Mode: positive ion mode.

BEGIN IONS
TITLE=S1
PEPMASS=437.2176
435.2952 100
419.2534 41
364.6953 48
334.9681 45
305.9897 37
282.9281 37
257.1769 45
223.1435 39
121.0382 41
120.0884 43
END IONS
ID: Tentative composition C27H30N2NaO2+. Another ion of the same compound would help confirm this. RT = 310 s

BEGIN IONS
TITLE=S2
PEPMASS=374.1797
150.0629 13
149.0598 100 C9H9O2+
106.0359 2
105.0333 11 C7H5O+
END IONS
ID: Likely formula C17H24O8 ([M+NH4]+, ion C17H28NO8+). Class: Benzene and substituted derivatives. RT = 325 s.
Ranked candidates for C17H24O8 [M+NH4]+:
- 46% O=C(O)COCCOCCOCCOCCOC(=O)c1ccccc1
- 54% not listed

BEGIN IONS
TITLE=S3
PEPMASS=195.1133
195.1142 74
177.0909 8
164.0799 4
153.0678 5
139.0533 6
135.1161 4
125.0337 9 C5H5N2O2+ loss of C5H10
123.0424 25 C7H7O2+ loss of C3H8N2
106.0380 5
105.0333 100 C7H5O+ loss of C3H10N2O
END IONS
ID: Tentative composition C10H15N2O2+. A better scan would help confirm this. RT = 231 s

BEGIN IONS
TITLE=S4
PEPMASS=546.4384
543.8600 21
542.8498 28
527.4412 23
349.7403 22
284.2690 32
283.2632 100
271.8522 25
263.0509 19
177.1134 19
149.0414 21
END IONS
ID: Tentative composition C30H60NO7+. A better scan would help confirm this. RT = 440 s

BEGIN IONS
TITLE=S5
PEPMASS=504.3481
502.3691 16
486.3489 14
485.3488 35
424.3607 17
407.3340 100 C22H47O6+ loss of C2H4NNaO2
360.2043 11
359.2097 14
257.2439 11 C16H33O2+
239.1503 13
133.0867 14 C6H13O3+
END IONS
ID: Tentative composition C24H51NNaO8+. Another ion of the same compound would help confirm this. RT = 387 s

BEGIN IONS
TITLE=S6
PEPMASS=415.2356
413.2654 10
344.8829 8
341.1968 14 C24H25N2+ loss of C3H6O2
211.1271 9
171.0047 10
136.0860 8
135.0812 12 C9H11O+
120.0879 19
119.0851 100 C9H11+
118.0755 9
END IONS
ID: Tentative composition C27H31N2O2+. A better scan would help confirm this. RT = 298 s

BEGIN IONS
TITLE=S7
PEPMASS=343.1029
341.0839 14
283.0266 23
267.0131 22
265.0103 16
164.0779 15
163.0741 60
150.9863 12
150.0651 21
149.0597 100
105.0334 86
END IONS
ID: Probably not a sample metabolite as such: calcium adduct ion, CaC18H23O2S+. RT = 324 s

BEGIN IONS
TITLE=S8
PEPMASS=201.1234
185.1157 12
183.1021 12
165.0914 10
139.1111 18
138.9770 8
129.0547 89 C6H9O3+ loss of C3H8N2
121.1011 12
112.0455 10
111.0438 100 C6H7O2+ loss of C3H10N2O
101.0598 55 C5H9O2+ loss of C4H8N2O
END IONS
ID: Tentative composition C9H17N2O3+. RT = 209 s

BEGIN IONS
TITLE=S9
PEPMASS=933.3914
620.2253 66
619.2234 100
469.0475 48
451.0364 45
389.0871 22
371.0823 51
337.0998 17
285.0658 24
267.0539 32
149.0591 17 C9H9O2+
END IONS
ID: Tentative composition C41H66NaO22+. Another ion of the same compound would help confirm this. RT = 324 s

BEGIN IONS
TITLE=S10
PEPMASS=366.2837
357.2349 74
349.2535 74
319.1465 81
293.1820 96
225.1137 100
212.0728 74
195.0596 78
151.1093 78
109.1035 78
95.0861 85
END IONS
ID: The ion is C18H40NO6+. A better scan would help confirm this. RT = 273 s

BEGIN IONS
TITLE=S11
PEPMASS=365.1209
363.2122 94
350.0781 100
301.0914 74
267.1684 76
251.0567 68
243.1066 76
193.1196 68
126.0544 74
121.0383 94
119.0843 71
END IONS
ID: Tentative composition C16H22NaO8+. Another ion of the same compound would help confirm this. RT = 282 s

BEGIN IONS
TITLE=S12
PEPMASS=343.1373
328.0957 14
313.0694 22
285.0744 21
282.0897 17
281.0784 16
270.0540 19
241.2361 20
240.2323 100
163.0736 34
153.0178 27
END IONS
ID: Reads as metal adduct ion. RT = 283 s

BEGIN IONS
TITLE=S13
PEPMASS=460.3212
380.3399 17
373.1548 9
364.3107 25
363.3101 100 C20H43O5+ loss of C2H4NNaO2
320.2911 6
319.2799 24 C18H39O4+ loss of C4H8NNaO3
258.1705 8
227.2035 8
195.1249 17
151.0985 7
END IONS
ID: Tentative composition C22H47NNaO7+. Another ion of the same compound would help confirm this. RT = 376 s

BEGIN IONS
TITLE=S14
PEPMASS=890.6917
882.7134 6
874.6110 18
842.2706 7
645.2708 6
553.2783 6
284.2678 27
283.2635 100 C18H35O2+
218.0228 7
177.1175 6
87.0434 7 C4H7O2+
END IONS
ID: Tentative composition C49H97NO10P+. RT = 448 s

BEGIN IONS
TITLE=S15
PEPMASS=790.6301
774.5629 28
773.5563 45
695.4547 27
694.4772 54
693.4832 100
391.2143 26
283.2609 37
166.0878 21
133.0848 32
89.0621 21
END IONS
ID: Tentative composition C44H89NO8P+. RT = 401 s

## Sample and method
Sample origin: Homo sapiens
Mass spectrometer: maXis
Material: skin swab
Dataset: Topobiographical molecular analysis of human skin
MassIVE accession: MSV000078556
